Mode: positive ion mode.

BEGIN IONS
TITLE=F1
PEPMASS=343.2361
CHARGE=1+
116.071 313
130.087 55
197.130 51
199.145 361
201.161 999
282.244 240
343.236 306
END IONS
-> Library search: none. Candidate ion formulas, none certain: C16H31N4O4+ (82% of fragment height). If right, neutral C16H30N4O4, [M+H]+. Under C16H31N4O4+: main product ions: 201.161 C10H21N2O2+, 199.145 C10H19N2O2+, 197.130 C10H17N2O2+, 130.087 C6H12NO2+, 116.071 C5H10NO2+. Retention 174 s.

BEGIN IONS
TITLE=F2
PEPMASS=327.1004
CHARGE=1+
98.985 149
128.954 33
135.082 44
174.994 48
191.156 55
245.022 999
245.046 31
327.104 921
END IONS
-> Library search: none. Candidate ion formulas, none certain: C15H20O6P+ (51% of fragment height). Retention 194 s.

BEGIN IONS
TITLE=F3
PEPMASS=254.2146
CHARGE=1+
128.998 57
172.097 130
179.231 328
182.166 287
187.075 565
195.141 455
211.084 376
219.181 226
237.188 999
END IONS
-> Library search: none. No confident formula. Mass differences fit NH3 to 237.188, C3H9N to 195.141. Retention 170 s.

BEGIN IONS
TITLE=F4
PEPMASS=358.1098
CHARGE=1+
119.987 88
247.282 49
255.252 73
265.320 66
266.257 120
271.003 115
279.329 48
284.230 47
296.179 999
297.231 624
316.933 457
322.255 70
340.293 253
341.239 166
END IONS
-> Best ion formula, uncertain: C16H22Cl2N3O2+. A better scan would help confirm this. Much of the strong signal is not assigned to this ion. Retention 171 s.

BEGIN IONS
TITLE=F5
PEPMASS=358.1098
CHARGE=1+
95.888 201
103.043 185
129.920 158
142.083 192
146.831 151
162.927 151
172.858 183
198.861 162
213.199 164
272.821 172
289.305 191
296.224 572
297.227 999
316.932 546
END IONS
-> Best ion formula, uncertain: C16H22Cl2N3O2+. Retention 182 s.

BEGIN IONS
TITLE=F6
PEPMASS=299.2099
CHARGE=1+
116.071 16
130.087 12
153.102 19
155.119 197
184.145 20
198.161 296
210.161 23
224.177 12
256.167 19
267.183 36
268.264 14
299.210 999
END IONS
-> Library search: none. Candidate ion formulas, none certain: C14H27N4O3+ (73% of fragment height). Mass differences fit CH4O to 267.183. Low-mass fragments fit 155.119 C8H15N2O+, 116.071 C5H10NO2+. Retention 164 s.

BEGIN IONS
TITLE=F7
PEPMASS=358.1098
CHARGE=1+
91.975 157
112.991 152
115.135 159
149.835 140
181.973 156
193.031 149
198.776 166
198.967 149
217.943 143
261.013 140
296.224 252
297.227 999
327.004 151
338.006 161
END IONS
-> Best ion formula, uncertain: C16H22Cl2N3O2+. A better scan would help confirm this. Retention 171 s.

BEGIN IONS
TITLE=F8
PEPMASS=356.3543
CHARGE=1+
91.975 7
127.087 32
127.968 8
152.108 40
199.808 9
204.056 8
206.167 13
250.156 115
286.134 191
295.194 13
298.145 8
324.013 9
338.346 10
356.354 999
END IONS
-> Best ion formula, uncertain: C22H46NO2+. A better scan would help confirm this. Retention 199 s.

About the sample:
Sample origin: Homo sapiens
MS platform: LTQ Orbitrap Velos
Run details: time: 48 h; strain: HEK293T; treatment: viral protein NSP7 plasmid; material: cells
Title: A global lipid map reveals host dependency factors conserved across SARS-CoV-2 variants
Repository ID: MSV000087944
